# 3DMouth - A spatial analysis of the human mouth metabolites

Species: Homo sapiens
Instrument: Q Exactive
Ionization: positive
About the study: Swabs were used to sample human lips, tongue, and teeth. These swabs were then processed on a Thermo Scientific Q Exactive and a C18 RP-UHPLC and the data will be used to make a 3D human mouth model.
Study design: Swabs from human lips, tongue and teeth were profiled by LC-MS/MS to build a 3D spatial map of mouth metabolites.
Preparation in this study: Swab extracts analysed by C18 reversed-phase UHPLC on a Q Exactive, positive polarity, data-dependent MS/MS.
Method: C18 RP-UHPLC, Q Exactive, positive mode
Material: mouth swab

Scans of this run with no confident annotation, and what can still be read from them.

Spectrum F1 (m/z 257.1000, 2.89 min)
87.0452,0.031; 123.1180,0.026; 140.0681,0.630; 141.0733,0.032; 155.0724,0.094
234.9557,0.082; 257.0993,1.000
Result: Ion formula C10H18NaO6+; adduct and structure open. This ion alone may not settle the call.

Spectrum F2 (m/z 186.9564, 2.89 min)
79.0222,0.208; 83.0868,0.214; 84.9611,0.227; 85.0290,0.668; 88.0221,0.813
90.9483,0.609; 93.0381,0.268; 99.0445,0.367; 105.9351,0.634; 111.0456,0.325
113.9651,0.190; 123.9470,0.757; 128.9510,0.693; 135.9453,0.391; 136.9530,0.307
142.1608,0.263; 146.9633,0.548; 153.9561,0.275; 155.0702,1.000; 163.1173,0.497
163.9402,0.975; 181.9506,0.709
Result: Likely inorganic or metal-containing ion. This scan alone may not settle the call. Confidence 0.78.

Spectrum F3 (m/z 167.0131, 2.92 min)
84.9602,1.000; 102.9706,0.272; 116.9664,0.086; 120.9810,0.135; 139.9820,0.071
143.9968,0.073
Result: Likely inorganic or metal-containing ion. Confidence 0.80.

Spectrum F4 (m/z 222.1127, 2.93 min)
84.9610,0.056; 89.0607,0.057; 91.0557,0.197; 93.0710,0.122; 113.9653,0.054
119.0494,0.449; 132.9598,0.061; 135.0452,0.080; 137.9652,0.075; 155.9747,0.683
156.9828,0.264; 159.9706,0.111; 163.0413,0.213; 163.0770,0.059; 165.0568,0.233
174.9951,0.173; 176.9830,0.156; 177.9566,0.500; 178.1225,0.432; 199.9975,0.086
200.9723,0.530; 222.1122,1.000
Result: Ion formula C12H16NO3+; adduct and structure open.

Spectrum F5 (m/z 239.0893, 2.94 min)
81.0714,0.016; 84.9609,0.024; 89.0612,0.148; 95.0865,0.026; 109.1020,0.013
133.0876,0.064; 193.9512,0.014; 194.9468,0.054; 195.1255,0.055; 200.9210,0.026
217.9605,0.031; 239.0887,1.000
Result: [M+Na]+ of C10H16O5; best candidate, uncertain: Lactone G (AA-DEG), O=C1CCCCC(=O)OCCOCCO1. This ion alone may not settle the call. Confidence 0.58.
Peaks:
- 81.0714 C6H9+
- 89.0612 C4H9O2+
- 95.0865 C7H11+
- 109.1020 C8H13+
- 133.0876 C6H13O3+
- 239.0887 C10H16NaO5+ precursor

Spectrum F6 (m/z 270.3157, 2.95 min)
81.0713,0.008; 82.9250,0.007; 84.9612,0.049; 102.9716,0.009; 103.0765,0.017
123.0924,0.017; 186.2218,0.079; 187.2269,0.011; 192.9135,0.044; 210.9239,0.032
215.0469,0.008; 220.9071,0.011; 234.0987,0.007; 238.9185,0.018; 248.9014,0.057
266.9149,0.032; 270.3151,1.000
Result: Ion formula probably C18H40N+. This scan alone may not settle the call.

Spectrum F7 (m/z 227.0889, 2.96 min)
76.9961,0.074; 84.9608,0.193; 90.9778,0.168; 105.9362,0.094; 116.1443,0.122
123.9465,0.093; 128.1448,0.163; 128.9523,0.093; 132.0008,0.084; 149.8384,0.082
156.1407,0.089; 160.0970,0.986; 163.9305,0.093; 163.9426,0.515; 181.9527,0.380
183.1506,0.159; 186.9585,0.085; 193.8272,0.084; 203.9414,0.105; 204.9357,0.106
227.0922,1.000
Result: Likely inorganic or metal-containing ion. This scan alone may not settle the call. Confidence 0.78.

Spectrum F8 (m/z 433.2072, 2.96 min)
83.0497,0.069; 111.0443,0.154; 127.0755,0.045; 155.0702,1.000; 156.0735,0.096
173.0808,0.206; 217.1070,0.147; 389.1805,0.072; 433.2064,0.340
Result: [M+H]+ of C20H32O10; best candidate, uncertain: 1,4,7,14,17,20-hexaoxacyclohexacosane-8,13,21,26-tetrone, O=C1CCCCC(=O)OCCOCCOC(=O)CCCCC(=O)OCCOCCO1. Confidence 0.67.
Possible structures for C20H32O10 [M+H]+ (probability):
- 1,4,7,14,17,20-hexaoxacyclohexacosane-8,13,21,26-tetrone, O=C1CCCCC(=O)OCCOCCOC(=O)CCCCC(=O)OCCOCCO1 0.67
- something else 0.33
Peaks:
- 83.0497 C5H7O+
- 111.0443 C6H7O2+
- 127.0755 C7H11O2+
- 155.0702 C8H11O3+
- 173.0808 C8H13O4+
- 217.1070 C10H17O5+
- 389.1805 C18H29O9+ (C2H4O lost)
- 433.2064 C20H33O10+ precursor
